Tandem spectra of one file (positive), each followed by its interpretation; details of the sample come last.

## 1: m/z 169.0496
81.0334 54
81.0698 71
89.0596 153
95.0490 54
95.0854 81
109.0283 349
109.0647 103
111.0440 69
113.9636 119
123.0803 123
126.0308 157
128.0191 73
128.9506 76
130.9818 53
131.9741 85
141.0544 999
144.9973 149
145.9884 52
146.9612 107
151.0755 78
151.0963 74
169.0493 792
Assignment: C8H9O4+; most likely C8H8O4 as [M+H]+. No structure assigned. RT 0.4 min.
Peak assignments: 169.0493: precursor; 141.0544: C7H9O3+; 126.0308: C6H6O3+•; 111.0440: C6H7O2+; 109.0283: C6H5O2+; 95.0490: C6H7O+; 81.0698: C6H9+; 81.0334: C5H5O+

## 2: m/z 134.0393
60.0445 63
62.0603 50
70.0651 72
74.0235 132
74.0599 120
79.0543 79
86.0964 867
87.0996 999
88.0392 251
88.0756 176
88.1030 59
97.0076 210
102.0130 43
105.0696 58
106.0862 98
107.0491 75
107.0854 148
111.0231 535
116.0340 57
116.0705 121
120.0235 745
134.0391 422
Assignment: Small ions: 74.0599 C3H8NO+, 60.0445 C2H6NO+. RT 0.4 min.

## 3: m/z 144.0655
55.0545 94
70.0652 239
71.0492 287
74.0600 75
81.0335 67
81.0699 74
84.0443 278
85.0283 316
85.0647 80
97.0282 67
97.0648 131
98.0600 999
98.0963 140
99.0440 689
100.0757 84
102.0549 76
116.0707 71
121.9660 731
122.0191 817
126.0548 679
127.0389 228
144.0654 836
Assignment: Composition C6H10NO3+; not identified further. A better scan would help confirm this. RT 0.4 min.
Peak assignments: 144.0654: precursor; 127.0389: C6H7O3+; 126.0548: C6H8NO2+; 116.0707: C5H10NO2+; 102.0549: C4H8NO2+; 100.0757: C5H10NO+; 99.0440: C5H7O2+; 98.0600: C5H8NO+; 97.0282: C5H5O2+; 85.0647: C5H9O+; 85.0283: C4H5O2+; 84.0443: C4H6NO+; 81.0335: C5H5O+; 74.0600: C3H8NO+; 71.0492: C4H7O+; 70.0652: C4H8N+; 55.0545: C4H7+

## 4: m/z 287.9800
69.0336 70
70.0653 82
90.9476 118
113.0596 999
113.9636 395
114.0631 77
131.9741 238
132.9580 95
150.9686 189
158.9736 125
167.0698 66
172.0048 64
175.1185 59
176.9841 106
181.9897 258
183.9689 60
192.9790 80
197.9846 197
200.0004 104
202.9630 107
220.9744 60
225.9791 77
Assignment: Reads as iron adduct ion (FeC8H10NO7+). RT 0.4 min.

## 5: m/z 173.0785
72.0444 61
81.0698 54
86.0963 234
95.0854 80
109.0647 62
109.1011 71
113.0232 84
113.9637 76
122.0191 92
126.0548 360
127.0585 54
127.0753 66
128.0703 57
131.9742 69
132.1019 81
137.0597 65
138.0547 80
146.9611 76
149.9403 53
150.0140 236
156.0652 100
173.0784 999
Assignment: Small ions: 128.0703 C6H10NO2+, 126.0548 C6H8NO2+, 113.0232 C5H5O3+. RT 0.4 min.

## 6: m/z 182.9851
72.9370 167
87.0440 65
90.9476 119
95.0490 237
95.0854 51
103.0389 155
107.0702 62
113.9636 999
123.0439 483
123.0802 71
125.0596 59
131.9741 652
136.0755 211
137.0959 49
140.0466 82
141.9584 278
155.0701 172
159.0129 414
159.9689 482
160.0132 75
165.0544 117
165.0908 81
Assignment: Reads as iron adduct ion (FeC5H7N2O2+). RT 0.4 min.

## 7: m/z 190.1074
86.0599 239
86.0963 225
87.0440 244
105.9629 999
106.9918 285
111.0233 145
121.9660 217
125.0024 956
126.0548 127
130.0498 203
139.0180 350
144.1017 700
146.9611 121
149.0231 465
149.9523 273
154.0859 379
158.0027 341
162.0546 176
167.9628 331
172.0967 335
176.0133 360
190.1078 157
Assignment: Composition C8H16NO4+; not identified further. Much of the strong signal is not assigned to this ion. RT 0.4 min.

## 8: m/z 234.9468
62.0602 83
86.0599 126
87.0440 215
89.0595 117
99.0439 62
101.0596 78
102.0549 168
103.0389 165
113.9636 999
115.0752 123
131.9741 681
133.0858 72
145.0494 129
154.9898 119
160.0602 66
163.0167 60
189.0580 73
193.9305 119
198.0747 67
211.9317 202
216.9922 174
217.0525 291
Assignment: Reads as iron adduct ion (FeC4H7N2O4S+). RT 0.5 min.

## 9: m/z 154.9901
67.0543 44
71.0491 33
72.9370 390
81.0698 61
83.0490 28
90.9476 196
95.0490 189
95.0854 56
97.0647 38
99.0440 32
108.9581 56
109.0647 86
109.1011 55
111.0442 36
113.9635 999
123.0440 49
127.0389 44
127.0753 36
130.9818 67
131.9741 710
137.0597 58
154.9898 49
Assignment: Reads as inorganic or metal-containing ion. RT 0.5 min.

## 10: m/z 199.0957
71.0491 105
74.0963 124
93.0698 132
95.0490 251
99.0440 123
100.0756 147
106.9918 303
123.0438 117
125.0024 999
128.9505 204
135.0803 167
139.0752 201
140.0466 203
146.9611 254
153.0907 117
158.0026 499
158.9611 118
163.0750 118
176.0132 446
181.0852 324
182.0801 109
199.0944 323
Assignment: C10H15O4+; most likely C10H14O4 as [M+H]+. No structure assigned. Much of the strong signal is not assigned to this ion. RT 0.5 min.

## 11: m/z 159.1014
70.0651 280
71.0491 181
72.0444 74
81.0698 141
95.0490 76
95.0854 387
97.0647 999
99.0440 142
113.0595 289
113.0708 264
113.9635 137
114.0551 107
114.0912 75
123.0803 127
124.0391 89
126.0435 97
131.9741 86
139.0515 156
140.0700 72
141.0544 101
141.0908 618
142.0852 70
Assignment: Losses from the precursor: H2O to 141.0908, 2 H2O to 123.0803, C2H6O to 113.0595, CH2O2 + H2O to 95.0854. Small ions: 141.0908 C8H13O2+, 114.0912 C6H12NO+, 114.0551 C5H8NO2+, 113.0708 C5H9N2O+, 113.0595 C6H9O2+, 99.0440 C5H7O2+, 97.0647 C6H9O+, 95.0854 C7H11+, 81.0698 C6H9+, 71.0491 C4H7O+. RT 0.5 min.

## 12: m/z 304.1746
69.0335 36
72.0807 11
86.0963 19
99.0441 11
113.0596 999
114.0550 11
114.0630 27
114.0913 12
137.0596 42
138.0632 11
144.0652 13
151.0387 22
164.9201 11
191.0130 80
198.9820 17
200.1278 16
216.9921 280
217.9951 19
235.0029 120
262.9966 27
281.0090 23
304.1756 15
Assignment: Likely C=C(C)C(=O)OCCOCCOCCOC(=O)C(=C)C (C14H22O6, [M+NH4]+). RT 0.5 min.
Peak assignments: 304.1756: precursor; 137.0596: C8H9O2+; 113.0596: C6H9O2+ (piece *CCOC(=O)C(=C)C)
Candidates for C14H22O6 [M+NH4]+, with the chance of each: C=C(C)C(=O)OCCOCCOCCOC(=O)C(=C)C: 70%; other: 30%

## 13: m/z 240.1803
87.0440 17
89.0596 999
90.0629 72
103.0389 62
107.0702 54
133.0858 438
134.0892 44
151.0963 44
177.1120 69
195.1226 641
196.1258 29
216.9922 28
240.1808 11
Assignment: Likely 3,6,9,12-Tetraoxatetradecan-1-ol, CCOCCOCCOCCOCCO (C10H22O5, [M+NH4]+). Likely class: Organooxygen compounds. RT 0.5 min.
Peak assignments: 240.1808: precursor; 195.1226: C8H19O5+; 177.1120: C8H17O4+; 151.0963: C6H15O4+ (piece *OCCOCCOCCO); 107.0702: C4H11O3+ (piece *OCCOCCO); 103.0389: C4H7O3+; 89.0596: C4H9O2+
Candidates for C10H22O5 [M+NH4]+, with the chance of each: 3,6,9,12-Tetraoxatetradecan-1-ol, CCOCCOCCOCCOCCO: 76%; other: 24%

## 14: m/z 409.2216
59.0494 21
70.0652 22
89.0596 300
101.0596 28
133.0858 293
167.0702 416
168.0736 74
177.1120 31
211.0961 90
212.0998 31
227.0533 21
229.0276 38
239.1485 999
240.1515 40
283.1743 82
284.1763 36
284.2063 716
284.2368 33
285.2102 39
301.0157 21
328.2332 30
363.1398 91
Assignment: Small ions: 133.0858 C6H13O3+, 89.0596 C4H9O2+. Often a marker: 133.0858 (polyethylene glycol unit), 89.0596 (polyethylene glycol unit); isomers are possible. RT 0.5 min.

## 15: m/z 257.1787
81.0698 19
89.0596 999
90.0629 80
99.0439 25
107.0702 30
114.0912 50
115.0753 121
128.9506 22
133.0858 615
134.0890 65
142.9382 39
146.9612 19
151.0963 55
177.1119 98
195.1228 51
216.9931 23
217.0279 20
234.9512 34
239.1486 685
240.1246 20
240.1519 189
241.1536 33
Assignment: [M+NH4]+ of C10H22O6; a weak lead is pentaethylene glycol, OCCOCCOCCOCCOCCO or something close to it. The selected precursor is its M+1 isotope peak. RT 0.5 min.

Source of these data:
Source given for the study: built environment
Mass spectrometer: Q Exactive
Study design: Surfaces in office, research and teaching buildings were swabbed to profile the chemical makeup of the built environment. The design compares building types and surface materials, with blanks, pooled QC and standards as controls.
Surface location: floor_Office
Setting: research building
Extract: 50% ethanol
Material: linoleum surface swab
Method: C18 positive ESI Q Exactive Plus
Title: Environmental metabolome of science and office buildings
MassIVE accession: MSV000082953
